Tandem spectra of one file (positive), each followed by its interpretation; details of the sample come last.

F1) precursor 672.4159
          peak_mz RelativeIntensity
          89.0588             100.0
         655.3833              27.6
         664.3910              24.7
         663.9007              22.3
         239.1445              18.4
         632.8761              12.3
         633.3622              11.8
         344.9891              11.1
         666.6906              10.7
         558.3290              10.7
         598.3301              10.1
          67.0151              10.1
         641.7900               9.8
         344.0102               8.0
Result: Losses from the precursor: NH3 to 655.3833. Low-mass fragments fit 89.0588 C4H9O2+. No formula scored well. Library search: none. Retention 0.7 min.

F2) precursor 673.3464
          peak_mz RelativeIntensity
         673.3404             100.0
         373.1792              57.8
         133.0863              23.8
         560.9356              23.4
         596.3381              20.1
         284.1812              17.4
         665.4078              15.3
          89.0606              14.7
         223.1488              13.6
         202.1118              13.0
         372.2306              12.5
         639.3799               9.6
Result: Low-mass fragments fit 133.0863 C6H13O3+, 89.0606 C4H9O2+. No formula scored well. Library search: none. Retention 0.9 min.

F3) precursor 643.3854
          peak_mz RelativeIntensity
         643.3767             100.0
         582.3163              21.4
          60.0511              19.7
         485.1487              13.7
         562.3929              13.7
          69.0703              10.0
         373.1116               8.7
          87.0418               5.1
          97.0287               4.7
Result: Low-mass fragments fit 97.0287 C5H5O2+, 69.0703 C5H9+. No formula scored well. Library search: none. Retention 3.0 min.

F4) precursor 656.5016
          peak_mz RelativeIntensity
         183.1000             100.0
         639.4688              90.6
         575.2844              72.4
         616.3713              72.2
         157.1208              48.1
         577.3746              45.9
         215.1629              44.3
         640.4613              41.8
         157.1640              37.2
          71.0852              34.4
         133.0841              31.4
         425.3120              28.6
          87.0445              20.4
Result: Losses from the precursor: NH3 to 639.4688. Low-mass fragments fit 87.0445 C4H7O2+, 71.0852 C5H11+. No formula scored well. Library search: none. Retention 3.1 min.

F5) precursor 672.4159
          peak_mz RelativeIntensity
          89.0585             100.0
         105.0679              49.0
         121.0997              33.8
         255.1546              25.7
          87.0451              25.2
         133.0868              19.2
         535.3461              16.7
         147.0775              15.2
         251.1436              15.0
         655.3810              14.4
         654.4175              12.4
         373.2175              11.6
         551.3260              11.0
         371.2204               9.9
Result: Losses from the precursor: NH3 to 655.3810. Low-mass fragments fit 133.0868 C6H13O3+. No formula scored well. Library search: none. Retention 3.1 min.

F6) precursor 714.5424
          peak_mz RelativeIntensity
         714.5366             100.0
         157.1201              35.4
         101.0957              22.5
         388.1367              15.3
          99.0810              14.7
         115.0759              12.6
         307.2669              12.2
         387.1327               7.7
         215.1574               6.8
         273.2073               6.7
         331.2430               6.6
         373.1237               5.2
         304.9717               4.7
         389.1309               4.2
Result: Low-mass fragments fit 115.0759 C6H11O2+, 99.0810 C6H11O+. No formula scored well. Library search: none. Retention 3.1 min.

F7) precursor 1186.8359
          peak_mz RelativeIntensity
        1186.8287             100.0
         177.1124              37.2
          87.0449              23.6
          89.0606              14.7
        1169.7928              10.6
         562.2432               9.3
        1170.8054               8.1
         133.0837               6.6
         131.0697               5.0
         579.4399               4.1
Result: Low-mass fragments fit 89.0606 C4H9O2+, 87.0449 C4H7O2+. No formula scored well. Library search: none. Retention 3.2 min.

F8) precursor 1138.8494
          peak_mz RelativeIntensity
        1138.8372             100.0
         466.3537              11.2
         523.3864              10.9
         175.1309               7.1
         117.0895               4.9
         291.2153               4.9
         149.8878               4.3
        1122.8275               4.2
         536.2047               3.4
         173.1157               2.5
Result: The ion is C57H120NO20+. A better scan would help confirm this. Retention 3.2 min.

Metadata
Acquired on: 6560 Q-TOF LC/MS
Study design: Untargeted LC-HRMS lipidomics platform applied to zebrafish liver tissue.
Sample: run type: pooled QC
Dataset: Lipidomics of zebrafish liver tissues
